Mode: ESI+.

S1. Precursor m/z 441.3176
- 85.1007 | 24 "C6H13+"
- 87.0435 | 5 "C4H7O2+"
- 89.0591 | 97
- 91.0535 | 5 "C7H7+"
- 93.0692 | 14 "C7H9+"
- 121.0639 | 100 "C8H9O+"
- 133.0849 | 59
- 147.0793 | 12 "C10H11O+"
- 165.0898 | 54 "C10H13O2+"
- 177.1110 | 8
- 209.1157 | 18 "C12H17O3+"
- 247.2039 | 20 "C17H27O+"
- 291.2298 | 17 "C19H31O2+"
- 315.1780 | 34 "C16H27O6+"
Annotation: [M+H]+ of C25H44O6; a weak lead is CCCCCCCCCc1ccc(OCCOCCOCCOCCOCCO)cc1 or something close to it. Retention time: 630 s.
Possible structures for C25H44O6 [M+H]+ (probability): CCCCCCC(C)(C)c1ccc(OCCOCCOCCOCCOCCO)cc1 (23%); CCCCCCCCCc1ccc(OCCOCCOCCOCCOCCO)cc1 (22%); not listed (55%)

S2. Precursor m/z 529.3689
- 85.1007 | 25 "C6H13+"
- 87.0435 | 11 "C4H7O2+"
- 89.0591 | 100
- 93.0692 | 6 "C7H9+"
- 121.0639 | 43 "C8H9O+"
- 133.0849 | 60
- 147.0793 | 11 "C10H11O+"
- 149.0951 | 6 "C10H13O+"
- 165.0898 | 23 "C10H13O2+"
- 177.1111 | 12
- 209.1157 | 10 "C12H17O3+"
- 247.2038 | 29 "C17H27O+"
- 291.2297 | 30 "C19H31O2+"
- 403.2299 | 5 "C20H35O8+"
Annotation: Ion C29H53O8+, likely [M+H]+ of C29H52O8; structure open. Retention time: 631 s.
Possible structures for C29H52O8 [M+H]+ (probability): CCCCCCCCCc1ccc(OCCOCCOCCOCCOCCOCCOCCO)cc1 (22%); CCCCCCC(C)(C)c1ccc(OCCOCCOCCOCCOCCOCCOCCO)cc1 (15%); not listed (63%)

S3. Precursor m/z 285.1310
- 87.0434 | 100 "C4H7O2+"
- 91.0535 | 8 "C7H7+"
- 93.0692 | 17 "C7H9+"
- 103.0382 | 55 "C4H7O3+"
- 105.0690 | 9 "C8H9+"
- 107.0847 | 6 "C8H11+"
- 109.0639 | 8 "C7H9O+"
- 121.0638 | 62 "C8H9O+"
- 133.0637 | 19 "C9H9O+"
- 135.0793 | 43 "C9H11O+"
- 149.0950 | 7 "C10H13O+"
- 153.0898 | 9 "C9H13O2+"
- 165.0898 | 11 "C10H13O2+"
- 179.1052 | 7 "C11H15O2+"
Annotation: Ion C14H21O6+, likely [M+H]+ of C14H20O6; structure open. Retention time: 631 s.

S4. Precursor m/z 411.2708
- 85.1006 | 15 "C6H13+"
- 87.0434 | 100 "C4H7O2+"
- 93.0692 | 8 "C7H9+"
- 103.0381 | 49 "C4H7O3+"
- 121.0638 | 39 "C8H9O+"
- 133.0637 | 19 "C9H9O+"
- 135.0793 | 40 "C9H11O+"
- 149.0950 | 10 "C10H13O+"
- 153.0898 | 18 "C9H13O2+"
- 159.0793 | 10 "C11H11O+"
- 161.0949 | 11 "C11H13O+"
- 165.0897 | 16 "C10H13O2+"
- 179.1052 | 11 "C11H15O2+"
- 221.1156 | 20 "C13H17O3+"
Annotation: [M+H]+ of C23H38O6; a weak lead is 2-[2-[2-[2-(4-nonylphenoxy)ethoxy]ethoxy]ethoxy]acetic acid, CCCCCCCCCc1ccc(OCCOCCOCCOCC(=O)O)cc1 or something close to it. Retention time: 631 s.
Possible structures for C23H38O6 [M+H]+ (probability): 2-[2-[2-[2-(4-nonylphenoxy)ethoxy]ethoxy]ethoxy]acetic acid, CCCCCCCCCc1ccc(OCCOCCOCCOCC(=O)O)cc1 (29%); CCC(C)CCC(CC)c1ccc(OCCOCCOCCOCC(=O)O)cc1 (6%); not listed (65%)

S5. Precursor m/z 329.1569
- 87.0435 | 66 "C4H7O2+"
- 89.0591 | 25 "C4H9O2+"
- 91.0535 | 10 "C7H7+"
- 93.0692 | 23 "C7H9+"
- 103.0382 | 83 "C4H7O3+"
- 109.0640 | 11 "C7H9O+"
- 121.0639 | 100 "C8H9O+"
- 133.0638 | 9 "C9H9O+"
- 135.0794 | 51 "C9H11O+"
- 149.0950 | 17 "C10H13O+"
- 165.0898 | 20 "C10H13O2+"
- 177.0897 | 10 "C11H13O2+"
- 179.1053 | 12 "C11H15O2+"
- 197.1157 | 13 "C11H17O3+"
Annotation: [M+H]+ of C16H24O7; a weak lead is O=C(O)COCCOCCOCCOCCOc1ccccc1 or something close to it. Retention time: 632 s.
Possible structures for C16H24O7 [M+H]+ (probability): O=C(O)COCCOCCOCCOCCOc1ccccc1 (16%); not listed (84%)

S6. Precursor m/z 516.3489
- 85.1007 | 16 "C6H13+"
- 87.0435 | 51 "C4H7O2+"
- 89.0591 | 19
- 103.0382 | 100 "C4H7O3+"
- 121.0639 | 31 "C8H9O+"
- 131.0694 | 36 "C6H11O3+"
- 133.0849 | 15
- 135.0794 | 23 "C9H11O+"
- 165.0898 | 24 "C10H13O2+"
- 179.1053 | 16 "C11H15O2+"
- 241.1417 | 27 "C13H21O4+"
- 247.2039 | 12 "C17H27O+"
- 291.2297 | 18 "C19H31O2+"
- 373.1830 | 21 "C18H29O8+"
Annotation: [M+NH4]+ of C27H46O8; a weak lead is CCCCCCCCCc1ccc(OCCOCCOCCOCCOCCOCC(=O)O)cc1 or something close to it. Retention time: 632 s.
Possible structures for C27H46O8 [M+NH4]+ (probability): CCCCCCCCCc1ccc(OCCOCCOCCOCCOCCOCC(=O)O)cc1 (42%); CCC(C)CCC(CC)c1ccc(OCCOCCOCCOCCOCCOCC(=O)O)cc1 (8%); not listed (50%)

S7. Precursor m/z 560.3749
- 85.1007 | 12 "C6H13+"
- 87.0435 | 50 "C4H7O2+"
- 89.0591 | 17 "C4H9O2+"
- 103.0382 | 100 "C4H7O3+"
- 121.0639 | 26 "C8H9O+"
- 131.0693 | 31 "C6H11O3+"
- 133.0849 | 12 "C6H13O3+"
- 135.0794 | 14 "C9H11O+"
- 147.0641 | 11 "C6H11O4+"
- 165.0898 | 17 "C10H13O2+"
- 175.0954 | 13 "C8H15O4+"
- 247.2039 | 10 "C17H27O+"
- 285.1676 | 12 "C15H25O5+"
- 291.2297 | 16 "C19H31O2+"
Annotation: [M+NH4]+ of C29H50O9; a weak lead is CCCCCCCCCc1ccc(OCCOCCOCCOCCOCCOCCOCC(=O)O)cc1 or something close to it. Retention time: 634 s.
Possible structures for C29H50O9 [M+NH4]+ (probability): CCCCCCCCCc1ccc(OCCOCCOCCOCCOCCOCCOCC(=O)O)cc1 (36%); CCC(C)CCC(CC)c1ccc(OCCOCCOCCOCCOCCOCCOCC(=O)O)cc1 (8%); not listed (56%)

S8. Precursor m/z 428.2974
- 85.1007 | 25 "C6H13+"
- 87.0435 | 100 "C4H7O2+"
- 103.0382 | 48 "C4H7O3+"
- 121.0639 | 29 "C8H9O+"
- 133.0638 | 20 "C9H9O+"
- 135.0794 | 35 "C9H11O+"
- 153.0899 | 27 "C9H13O2+"
- 159.0794 | 12 "C11H11O+"
- 161.0950 | 15 "C11H13O+"
- 165.0899 | 20 "C10H13O2+"
- 179.1053 | 13 "C11H15O2+"
- 221.1158 | 52 "C13H17O3+"
- 239.1262 | 18 "C13H19O4+"
- 285.1313 | 32 "C14H21O6+"
Annotation: [M+NH4]+ of C23H38O6; a weak lead is 2-[2-[2-[2-(4-nonylphenoxy)ethoxy]ethoxy]ethoxy]acetic acid, CCCCCCCCCc1ccc(OCCOCCOCCOCC(=O)O)cc1 or something close to it. Retention time: 634 s.
Possible structures for C23H38O6 [M+NH4]+ (probability): 2-[2-[2-[2-(4-nonylphenoxy)ethoxy]ethoxy]ethoxy]acetic acid, CCCCCCCCCc1ccc(OCCOCCOCCOCC(=O)O)cc1 (11%); CCC(C)CCC(CC)c1ccc(OCCOCCOCCOCC(=O)O)cc1 (8%); not listed (81%)

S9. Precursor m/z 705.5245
- 85.1007 | 12 "C6H13+"
- 89.0591 | 26
- 93.0692 | 7 "C7H9+"
- 95.0485 | 3
- 121.0639 | 63 "C8H9O+"
- 133.0849 | 16
- 139.0743 | 6 "C8H11O2+"
- 147.0793 | 3
- 165.0899 | 47 "C10H13O2+"
- 209.1157 | 4
- 227.1262 | 100 "C12H19O4+"
Annotation: Best ion formula, uncertain: C42H73O8+. Another ion of the same compound would help confirm this. Retention time: 635 s.

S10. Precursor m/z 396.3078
- 83.0851 | 30 "C6H11+"
- 87.0436 | 12 "C4H7O2+"
- 89.0591 | 43
- 93.0693 | 15 "C7H9+"
- 109.1004 | 12 "C8H13+"
- 112.9989 | 17
- 121.0640 | 52 "C8H9O+"
- 133.0850 | 17
- 147.0795 | 16 "C10H11O+"
- 149.0224 | 100 "C8H5O3+"
- 149.0953 | 15 "C10H13O+"
- 165.0900 | 33 "C10H13O2+"
- 177.0900 | 12 "C11H13O2+"
- 227.1263 | 56 "C12H19O4+"
Annotation: Ion C23H42NO4+, likely [M+NH4]+ of C23H38O4; structure open. Retention time: 637 s.

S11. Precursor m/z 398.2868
- 85.1007 | 68 "C6H13+"
- 87.0435 | 18 "C4H7O2+"
- 89.0591 | 13
- 103.0383 | 50 "C4H7O3+"
- 105.0692 | 15 "C8H9+"
- 121.0640 | 33 "C8H9O+"
- 121.1003 | 9 "C9H13+"
- 133.0639 | 49 "C9H9O+"
- 135.0795 | 27 "C9H11O+"
- 149.0588 | 14 "C9H9O2+"
- 149.0952 | 81 "C10H13O+"
- 177.0899 | 100 "C11H13O2+"
- 223.0951 | 13
- 241.1055 | 45 "C12H17O5+"
Annotation: Ion C22H40NO5+, likely [M+NH4]+ of C22H36O5; structure open. This scan alone may not settle the call. Retention time: 644 s.

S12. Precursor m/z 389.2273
- 107.0848 | 1
- 109.1004 | 2 "C8H13+"
- 111.1161 | 3 "C8H15+"
- 149.0223 | 31 "C8H5O3+"
- 167.0328 | 3 "C8H7O4+"
- 249.1078 | 2 "C12H18NaO4+"
- 263.0869 | 2 "C12H16NaO5+"
- 389.2260 | 100 "C21H34NaO5+ precursor"
Annotation: Ion C21H34NaO5+, likely [M+Na]+ of C21H34O5; structure open. Another ion of the same compound would help confirm this. Retention time: 651 s.

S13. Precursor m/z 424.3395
- 83.0855 | 3
- 85.1008 | 9 "C6H13+"
- 87.0435 | 9 "C4H7O2+"
- 89.0592 | 21
- 93.0696 | 3
- 95.0486 | 8 "C6H7O+"
- 99.0798 | 17 "C6H11O+"
- 121.0640 | 27 "C8H9O+"
- 149.0223 | 9 "C8H5O3+"
- 165.0899 | 11 "C10H13O2+"
- 183.1004 | 100 "C10H15O3+"
- 291.2296 | 9 "C19H31O2+"
Annotation: Ion C25H46NO4+, likely [M+NH4]+ of C25H42O4; structure open. Retention time: 670 s.

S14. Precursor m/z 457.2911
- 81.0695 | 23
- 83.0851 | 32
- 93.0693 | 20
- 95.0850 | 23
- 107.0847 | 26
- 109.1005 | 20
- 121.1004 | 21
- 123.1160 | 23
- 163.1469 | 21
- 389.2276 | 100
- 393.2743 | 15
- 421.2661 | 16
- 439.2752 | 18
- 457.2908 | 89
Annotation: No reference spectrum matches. Formula: undetermined. By mass alone: 163.1469 C12H19+, 123.1160 C9H15+, 121.1004 C9H13+, 109.1005 C8H13+, 107.0847 C8H11+, 95.0850 C7H11+, 93.0693 C7H9+, 83.0851 C6H11+, 81.0695 C6H9+. Retention time: 675 s.

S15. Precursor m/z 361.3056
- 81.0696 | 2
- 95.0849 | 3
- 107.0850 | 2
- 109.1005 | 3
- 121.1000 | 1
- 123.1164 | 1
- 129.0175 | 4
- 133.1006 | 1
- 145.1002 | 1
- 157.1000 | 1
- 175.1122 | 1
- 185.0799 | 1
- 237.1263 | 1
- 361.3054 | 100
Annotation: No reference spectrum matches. Formula: undetermined. By mass alone: 157.1000 C12H13+, 145.1002 C11H13+, 133.1006 C10H13+, 129.0175 C5H5O4+, 123.1164 C9H15+, 121.1000 C9H13+, 109.1005 C8H13+, 107.0850 C8H11+, 95.0849 C7H11+, 81.0696 C6H9+. Retention time: 691 s.

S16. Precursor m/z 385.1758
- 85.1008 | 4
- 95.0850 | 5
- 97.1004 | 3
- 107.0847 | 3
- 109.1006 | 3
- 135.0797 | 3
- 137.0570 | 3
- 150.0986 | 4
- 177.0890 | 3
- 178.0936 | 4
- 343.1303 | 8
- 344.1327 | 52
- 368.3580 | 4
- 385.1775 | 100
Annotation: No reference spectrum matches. Formula: undetermined. Mass differences fit C3H6 to 343.1303. By mass alone: 135.0797 C9H11O+, 109.1006 C8H13+, 107.0847 C8H11+, 97.1004 C7H13+, 95.0850 C7H11+, 85.1008 C6H13+. Retention time: 707 s.

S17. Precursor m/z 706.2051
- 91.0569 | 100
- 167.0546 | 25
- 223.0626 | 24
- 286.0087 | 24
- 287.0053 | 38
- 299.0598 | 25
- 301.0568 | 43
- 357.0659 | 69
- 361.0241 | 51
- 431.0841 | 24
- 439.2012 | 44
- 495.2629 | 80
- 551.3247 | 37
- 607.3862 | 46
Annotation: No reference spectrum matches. Formula: undetermined. Retention time: 711 s.

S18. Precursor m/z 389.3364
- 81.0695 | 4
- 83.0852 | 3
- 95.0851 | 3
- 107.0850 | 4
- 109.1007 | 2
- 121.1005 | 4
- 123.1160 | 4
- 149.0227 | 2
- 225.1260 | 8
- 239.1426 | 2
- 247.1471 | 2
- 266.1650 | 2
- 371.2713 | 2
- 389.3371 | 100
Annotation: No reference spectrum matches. Formula: undetermined. By mass alone: 123.1160 C9H15+, 121.1005 C9H13+, 109.1007 C8H13+, 107.0850 C8H11+, 95.0851 C7H11+, 83.0852 C6H11+, 81.0695 C6H9+. Retention time: 712 s.

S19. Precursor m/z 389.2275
- 81.0696 | 4 "C6H9+"
- 83.0851 | 3 "C6H11+"
- 95.0850 | 4 "C7H11+"
- 107.0848 | 4 "C8H11+"
- 109.1004 | 2 "C8H13+"
- 123.1161 | 2 "C9H15+"
- 133.1005 | 2 "C10H13+"
- 179.1422 | 3 "C12H19O+"
- 209.1315 | 2 "C16H17+"
- 249.1259 | 2
- 263.0880 | 2 "C12H16NaO5+"
- 263.1417 | 3
- 265.1582 | 2
- 389.2274 | 100 "C21H34NaO5+ precursor"
Annotation: Best ion formula, uncertain: C21H34NaO5+. Retention time: 718 s.

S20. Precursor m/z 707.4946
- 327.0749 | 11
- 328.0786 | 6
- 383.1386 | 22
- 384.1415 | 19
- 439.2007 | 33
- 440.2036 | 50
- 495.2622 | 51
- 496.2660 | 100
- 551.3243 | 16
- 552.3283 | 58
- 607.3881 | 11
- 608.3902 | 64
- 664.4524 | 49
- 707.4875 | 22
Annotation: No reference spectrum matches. Tentative formulas, best first: C43H67N2O6+, score 0.29. Retention time: 732 s.

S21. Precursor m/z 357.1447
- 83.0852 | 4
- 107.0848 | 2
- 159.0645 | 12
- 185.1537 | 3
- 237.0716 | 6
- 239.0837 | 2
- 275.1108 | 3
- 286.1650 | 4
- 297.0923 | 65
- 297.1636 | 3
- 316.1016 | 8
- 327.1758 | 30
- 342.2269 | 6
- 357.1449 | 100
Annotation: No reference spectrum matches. Formula: undetermined. By mass alone: 159.0645 C7H11O4+, 83.0852 C6H11+. Retention time: 742 s.

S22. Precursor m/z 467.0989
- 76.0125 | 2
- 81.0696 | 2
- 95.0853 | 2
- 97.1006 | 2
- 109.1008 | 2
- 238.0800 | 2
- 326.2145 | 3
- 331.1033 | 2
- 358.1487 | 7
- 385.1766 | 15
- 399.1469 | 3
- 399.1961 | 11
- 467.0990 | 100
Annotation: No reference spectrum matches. Formula: undetermined. By mass alone: 109.1008 C8H13+, 97.1006 C7H13+, 95.0853 C7H11+, 81.0696 C6H9+. Retention time: 754 s.

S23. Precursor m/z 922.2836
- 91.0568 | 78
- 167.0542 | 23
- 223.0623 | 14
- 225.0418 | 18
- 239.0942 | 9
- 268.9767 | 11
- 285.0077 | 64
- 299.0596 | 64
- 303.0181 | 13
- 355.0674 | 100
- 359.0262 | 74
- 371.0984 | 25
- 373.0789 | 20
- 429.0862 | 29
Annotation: Reads as siloxane background ion. Retention time: 758 s.

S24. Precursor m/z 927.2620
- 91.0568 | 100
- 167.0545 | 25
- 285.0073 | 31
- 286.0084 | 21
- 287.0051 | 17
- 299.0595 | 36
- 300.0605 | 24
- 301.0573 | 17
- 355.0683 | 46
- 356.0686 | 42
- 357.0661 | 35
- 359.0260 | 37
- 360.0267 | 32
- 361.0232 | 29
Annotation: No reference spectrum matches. Formula: undetermined. Retention time: 771 s.

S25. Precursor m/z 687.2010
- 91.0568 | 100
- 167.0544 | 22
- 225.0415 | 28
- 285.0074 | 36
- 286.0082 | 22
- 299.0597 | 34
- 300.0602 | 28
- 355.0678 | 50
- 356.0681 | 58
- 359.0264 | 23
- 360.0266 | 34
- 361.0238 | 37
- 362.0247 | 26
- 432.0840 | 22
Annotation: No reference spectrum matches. Formula: undetermined. Retention time: 775 s.

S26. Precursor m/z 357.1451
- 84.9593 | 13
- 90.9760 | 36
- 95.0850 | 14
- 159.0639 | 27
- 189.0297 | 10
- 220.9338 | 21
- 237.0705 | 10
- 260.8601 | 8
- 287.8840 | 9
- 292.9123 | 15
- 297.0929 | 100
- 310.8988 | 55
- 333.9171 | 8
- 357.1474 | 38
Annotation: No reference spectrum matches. Formula: undetermined. By mass alone: 159.0639 C7H11O4+, 95.0850 C7H11+. Retention time: 786 s.

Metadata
Source given for the study: environmental samples
Mass spectrometer: Q Exactive
Preparation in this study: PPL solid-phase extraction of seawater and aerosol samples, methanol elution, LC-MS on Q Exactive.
Run details: time: bloom 3; extract: PPL solid-phase extraction, methanol elution
Dataset: IIN - MART2018 Sea Spray Aerosol
Keywords: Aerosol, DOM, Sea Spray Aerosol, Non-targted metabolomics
